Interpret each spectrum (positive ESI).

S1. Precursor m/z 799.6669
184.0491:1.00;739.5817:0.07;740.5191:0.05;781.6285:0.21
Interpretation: Probably SM 41:2;O2, C46H91N2O6P, as [M+H]+. This scan alone may not settle the call. Estimated probability 0.90. Retention 22.9 min.

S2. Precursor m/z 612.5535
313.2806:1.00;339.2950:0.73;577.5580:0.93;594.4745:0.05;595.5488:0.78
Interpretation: Ion formula probably C37H74NO5+. Retention 23.1 min.

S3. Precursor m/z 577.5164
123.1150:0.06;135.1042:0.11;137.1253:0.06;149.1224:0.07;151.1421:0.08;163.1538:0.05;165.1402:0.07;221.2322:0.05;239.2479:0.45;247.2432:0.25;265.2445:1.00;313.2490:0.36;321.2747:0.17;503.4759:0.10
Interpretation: Ion formula probably C37H69O4+. This scan alone may not settle the call. Some main peaks are unassigned, so the spectrum may be mixed. Retention 23.1 min.

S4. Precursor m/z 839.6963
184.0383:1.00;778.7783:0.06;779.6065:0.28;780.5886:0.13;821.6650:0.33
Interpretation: Tentatively the lipid SM 44:3;O2 (C49H95N2O6P, [M+H]+). This scan alone may not settle the call. Estimated probability 0.68. Retention 23.1 min.
Annotated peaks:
- 821.6650 C49H92NO6P+•
- 184.0383 C11H6NO2+

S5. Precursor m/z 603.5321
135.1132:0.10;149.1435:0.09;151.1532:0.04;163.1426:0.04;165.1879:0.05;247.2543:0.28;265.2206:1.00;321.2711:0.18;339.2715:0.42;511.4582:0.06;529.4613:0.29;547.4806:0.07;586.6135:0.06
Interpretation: Ion formula probably C39H71O4+. This scan alone may not settle the call. Some main peaks are unassigned, so the spectrum may be mixed. Retention 23.2 min.

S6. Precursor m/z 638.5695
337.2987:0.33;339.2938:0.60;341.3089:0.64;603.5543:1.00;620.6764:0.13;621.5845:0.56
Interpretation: The ion is C39H76NO5+. Retention 23.3 min.

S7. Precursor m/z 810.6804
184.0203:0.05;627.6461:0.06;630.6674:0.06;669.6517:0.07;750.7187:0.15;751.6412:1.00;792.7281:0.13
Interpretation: The ion is C48H92NO8+. This scan alone may not settle the call. Estimated probability 0.93. Retention 23.3 min.
Annotated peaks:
- 751.6412 C46H87O7+ loss of C2H5NO
- 669.6517 C46H85O2+

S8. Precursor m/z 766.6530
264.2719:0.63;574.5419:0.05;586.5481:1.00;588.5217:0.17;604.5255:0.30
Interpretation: Ion C46H88NO7+, likely [M+H-H2O]+ of C46H89NO8; structure open. This scan alone may not settle the call. Estimated probability 0.92. Retention 23.4 min.
Annotated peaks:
- 586.5481 C43H70+•
- 574.5419 C34H72NO5+

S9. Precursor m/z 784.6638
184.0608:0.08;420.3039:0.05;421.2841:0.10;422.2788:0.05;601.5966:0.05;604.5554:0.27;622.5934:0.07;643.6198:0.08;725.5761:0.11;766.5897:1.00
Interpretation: Ion formula probably C46H90NO8+. This scan alone may not settle the call. Some main peaks are unassigned, so the spectrum may be mixed. Retention 23.4 min.

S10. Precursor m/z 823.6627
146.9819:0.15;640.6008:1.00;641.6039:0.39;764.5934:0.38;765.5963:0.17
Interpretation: Ion C46H93N2NaO6P+, likely [M+Na]+ of C46H93N2O6P; structure open. Estimated probability 0.89. Retention 23.5 min.
Annotated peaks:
- 764.5934 C43H84NNaO6P+ loss of C3H9N
- 146.9819 C2H5NaO4P+

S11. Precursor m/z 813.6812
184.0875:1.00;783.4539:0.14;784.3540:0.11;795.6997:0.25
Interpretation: Ion C47H94N2O6P+, likely [M+H]+ of C47H93N2O6P; structure open. This scan alone may not settle the call. Estimated probability 0.76. Retention 23.6 min.

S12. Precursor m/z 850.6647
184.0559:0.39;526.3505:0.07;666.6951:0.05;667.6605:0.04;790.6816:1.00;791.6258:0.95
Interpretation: The ion is C50H93NO7P+. This scan alone may not settle the call. Retention 23.6 min.

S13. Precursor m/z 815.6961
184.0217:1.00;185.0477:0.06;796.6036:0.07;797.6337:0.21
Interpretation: Ion formula probably C47H96N2O6P+. Some main peaks are unassigned, so the spectrum may be mixed. Retention 23.6 min.

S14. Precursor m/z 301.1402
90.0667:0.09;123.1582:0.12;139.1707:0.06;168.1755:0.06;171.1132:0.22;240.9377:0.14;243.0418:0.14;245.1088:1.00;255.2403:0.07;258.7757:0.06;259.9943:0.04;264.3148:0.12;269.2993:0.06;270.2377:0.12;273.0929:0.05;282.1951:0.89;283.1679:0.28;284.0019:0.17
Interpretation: Ion formula probably C16H22NaO4+. This scan alone may not settle the call. Retention 23.7 min.

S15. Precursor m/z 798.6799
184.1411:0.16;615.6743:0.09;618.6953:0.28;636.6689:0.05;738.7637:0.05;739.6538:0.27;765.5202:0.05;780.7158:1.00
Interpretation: The ion is C47H92NO8+. This scan alone may not settle the call. Retention 23.8 min.

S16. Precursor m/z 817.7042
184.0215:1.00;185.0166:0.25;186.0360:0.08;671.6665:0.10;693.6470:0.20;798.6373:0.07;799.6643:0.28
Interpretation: Ion formula probably C47H96N2O6P+. What was isolated is the M+2 isotope of that ion. Retention 23.9 min.

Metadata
Source: Homo sapiens
Study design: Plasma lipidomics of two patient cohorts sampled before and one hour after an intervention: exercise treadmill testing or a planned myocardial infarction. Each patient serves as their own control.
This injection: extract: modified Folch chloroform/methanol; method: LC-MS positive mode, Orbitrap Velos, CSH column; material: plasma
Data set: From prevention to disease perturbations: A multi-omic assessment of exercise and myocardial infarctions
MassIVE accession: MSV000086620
